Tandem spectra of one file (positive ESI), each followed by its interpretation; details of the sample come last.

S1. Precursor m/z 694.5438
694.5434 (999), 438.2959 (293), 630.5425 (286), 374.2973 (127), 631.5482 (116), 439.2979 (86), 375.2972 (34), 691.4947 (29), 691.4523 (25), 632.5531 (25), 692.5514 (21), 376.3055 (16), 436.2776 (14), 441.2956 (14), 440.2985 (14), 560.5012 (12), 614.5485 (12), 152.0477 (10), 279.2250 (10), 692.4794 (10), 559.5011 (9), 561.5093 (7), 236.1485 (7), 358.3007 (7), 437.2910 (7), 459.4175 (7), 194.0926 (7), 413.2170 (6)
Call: Reads as inorganic or metal-containing ion. This scan alone may not settle the call. Elutes at 10.6 min.

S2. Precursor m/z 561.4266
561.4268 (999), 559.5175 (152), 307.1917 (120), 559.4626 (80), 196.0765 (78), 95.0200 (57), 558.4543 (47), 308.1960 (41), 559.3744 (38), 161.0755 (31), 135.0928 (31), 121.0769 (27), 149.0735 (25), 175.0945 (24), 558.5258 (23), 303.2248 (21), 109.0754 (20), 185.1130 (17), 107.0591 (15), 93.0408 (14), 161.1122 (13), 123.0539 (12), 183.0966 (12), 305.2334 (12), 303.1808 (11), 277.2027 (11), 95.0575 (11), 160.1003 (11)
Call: Low-mass fragments fit 109.0754 C6H9N2+. No confident formula. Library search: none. Elutes at 10.6 min.

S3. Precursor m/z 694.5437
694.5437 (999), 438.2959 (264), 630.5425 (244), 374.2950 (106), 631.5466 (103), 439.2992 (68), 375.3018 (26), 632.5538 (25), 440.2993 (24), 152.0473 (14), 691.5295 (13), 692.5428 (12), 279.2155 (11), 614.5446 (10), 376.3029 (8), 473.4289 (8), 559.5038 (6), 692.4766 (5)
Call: Reads as inorganic or metal-containing ion. This scan alone may not settle the call. Elutes at 10.7 min.

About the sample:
Source: Sarcophyton glaucum
Mass spectrometer: maXis
Extract: dichloromethane-methanol (1:1)
Latitude and longitude as deposited: 7.21 N, 134.38 E
Genotype: clade F
Material: soft coral tissue, dried
Method: C18 reverse phase, ESI positive, maXis
Project: Sarcophyton coral samples from Palau
